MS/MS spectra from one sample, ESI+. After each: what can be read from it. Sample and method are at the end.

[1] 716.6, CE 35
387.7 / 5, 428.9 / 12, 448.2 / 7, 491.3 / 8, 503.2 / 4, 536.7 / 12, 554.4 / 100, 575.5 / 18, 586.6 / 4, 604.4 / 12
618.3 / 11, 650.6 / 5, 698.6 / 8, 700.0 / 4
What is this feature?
Best ion formula, uncertain: C40H78NO9+. This scan alone may not settle the call. Retention 48.3 min.

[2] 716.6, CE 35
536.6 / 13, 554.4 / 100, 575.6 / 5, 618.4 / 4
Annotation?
Best ion formula, uncertain: C40H78NO9+. This scan alone may not settle the call. Retention 48.4 min.

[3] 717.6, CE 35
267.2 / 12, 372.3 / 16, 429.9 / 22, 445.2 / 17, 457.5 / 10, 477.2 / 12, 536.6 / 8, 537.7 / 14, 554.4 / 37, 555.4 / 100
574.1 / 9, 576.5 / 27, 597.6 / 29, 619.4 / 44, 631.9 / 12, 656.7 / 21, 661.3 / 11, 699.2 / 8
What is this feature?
Best ion formula, uncertain: C40H78NO9+. What was isolated is the M+1 isotope of that ion. Retention 48.3 min.

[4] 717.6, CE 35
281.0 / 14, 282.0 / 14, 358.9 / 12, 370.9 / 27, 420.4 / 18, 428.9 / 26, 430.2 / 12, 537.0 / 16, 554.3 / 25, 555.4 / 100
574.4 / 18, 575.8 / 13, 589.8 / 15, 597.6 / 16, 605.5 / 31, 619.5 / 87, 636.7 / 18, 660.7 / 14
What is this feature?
Best ion formula, uncertain: C40H78NO9+. What was isolated is the M+1 isotope of that ion. Retention 48.3 min.

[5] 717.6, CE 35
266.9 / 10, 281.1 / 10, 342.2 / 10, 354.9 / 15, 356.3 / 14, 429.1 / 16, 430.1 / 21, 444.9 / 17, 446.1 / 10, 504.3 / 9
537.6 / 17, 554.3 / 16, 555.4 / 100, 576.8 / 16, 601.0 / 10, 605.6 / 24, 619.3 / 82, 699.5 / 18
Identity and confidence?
Best ion formula, uncertain: C40H78NO9+. What was isolated is the M+1 isotope of that ion. Retention 48.4 min.

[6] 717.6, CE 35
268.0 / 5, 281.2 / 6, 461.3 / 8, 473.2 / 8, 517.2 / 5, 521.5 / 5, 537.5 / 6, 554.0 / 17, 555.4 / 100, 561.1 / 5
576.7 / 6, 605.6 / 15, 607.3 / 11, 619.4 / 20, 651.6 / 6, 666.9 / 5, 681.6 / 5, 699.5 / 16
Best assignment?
Best ion formula, uncertain: C40H78NO9+. What was isolated is the M+1 isotope of that ion. Retention 48.3 min.

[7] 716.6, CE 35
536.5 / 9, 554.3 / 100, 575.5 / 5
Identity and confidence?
Best ion formula, uncertain: C40H78NO9+. This scan alone may not settle the call. Retention 48.3 min.

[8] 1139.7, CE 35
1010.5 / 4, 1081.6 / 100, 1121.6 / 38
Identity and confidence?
[M+K]+ of C60H92N8O11; a weak lead is Aureobasidin A, CCC(C)C1NC(=O)C2CCCN2C(=O)C(Cc2ccccc2)N(C)C(=O)C(Cc2ccccc2)NC(=O)C(C(C)C)N(C)C(=O)C(C(C)CC)OC(=O)C(C(C)(C)O)N(C)C(=O)C(CC(C)C)NC(=O)C(C(C)C)N(C)C1=O or something close to it. Another ion of the same compound would help confirm this. Estimated probability 0.68. Retention 48.1 min.

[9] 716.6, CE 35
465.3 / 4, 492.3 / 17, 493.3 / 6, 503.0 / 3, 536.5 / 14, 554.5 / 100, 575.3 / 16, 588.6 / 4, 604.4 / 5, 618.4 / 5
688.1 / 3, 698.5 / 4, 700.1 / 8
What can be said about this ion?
Best ion formula, uncertain: C40H78NO9+. Retention 48.2 min.

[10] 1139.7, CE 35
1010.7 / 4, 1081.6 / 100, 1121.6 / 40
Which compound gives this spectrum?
[M+K]+ of C60H92N8O11; a weak lead is Aureobasidin A, CCC(C)C1NC(=O)C2CCCN2C(=O)C(Cc2ccccc2)N(C)C(=O)C(Cc2ccccc2)NC(=O)C(C(C)C)N(C)C(=O)C(C(C)CC)OC(=O)C(C(C)(C)O)N(C)C(=O)C(CC(C)C)NC(=O)C(C(C)C)N(C)C1=O or something close to it. Another ion of the same compound would help confirm this. Estimated probability 0.50. Retention 48.1 min.

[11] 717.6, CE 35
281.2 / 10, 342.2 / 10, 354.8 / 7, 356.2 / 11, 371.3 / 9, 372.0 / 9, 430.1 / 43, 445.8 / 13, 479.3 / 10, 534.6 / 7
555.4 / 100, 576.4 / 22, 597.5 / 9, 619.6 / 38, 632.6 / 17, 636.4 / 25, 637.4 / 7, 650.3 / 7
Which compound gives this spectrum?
Best ion formula, uncertain: C40H78NO9+. What was isolated is the M+1 isotope of that ion. Retention 48.3 min.

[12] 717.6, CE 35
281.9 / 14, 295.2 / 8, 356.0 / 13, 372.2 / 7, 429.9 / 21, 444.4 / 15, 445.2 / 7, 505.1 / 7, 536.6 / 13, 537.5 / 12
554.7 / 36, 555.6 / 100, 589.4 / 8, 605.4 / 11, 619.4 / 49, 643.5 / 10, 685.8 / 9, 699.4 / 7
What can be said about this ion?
Best ion formula, uncertain: C40H78NO9+. What was isolated is the M+1 isotope of that ion. Retention 48.4 min.

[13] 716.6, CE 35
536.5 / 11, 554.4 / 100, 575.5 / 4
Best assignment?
Best ion formula, uncertain: C40H78NO9+. This scan alone may not settle the call. Retention 48.4 min.

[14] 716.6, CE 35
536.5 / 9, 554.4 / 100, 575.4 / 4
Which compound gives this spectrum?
Best ion formula, uncertain: C40H78NO9+. This scan alone may not settle the call. Estimated probability 0.69. Retention 48.3 min.

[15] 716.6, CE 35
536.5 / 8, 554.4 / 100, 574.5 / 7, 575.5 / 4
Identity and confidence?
Best ion formula, uncertain: C40H78NO9+. This scan alone may not settle the call. Retention 48.3 min.

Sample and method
Organism listed for the study: Brassica oleracea var. capitata
Acquired on: LTQ-FT (Thermo Fisher Scientific)
Sample: cultivar: Teruyoshi; organism: Brassica oleracea var. capitata; tissue: leaf
Title: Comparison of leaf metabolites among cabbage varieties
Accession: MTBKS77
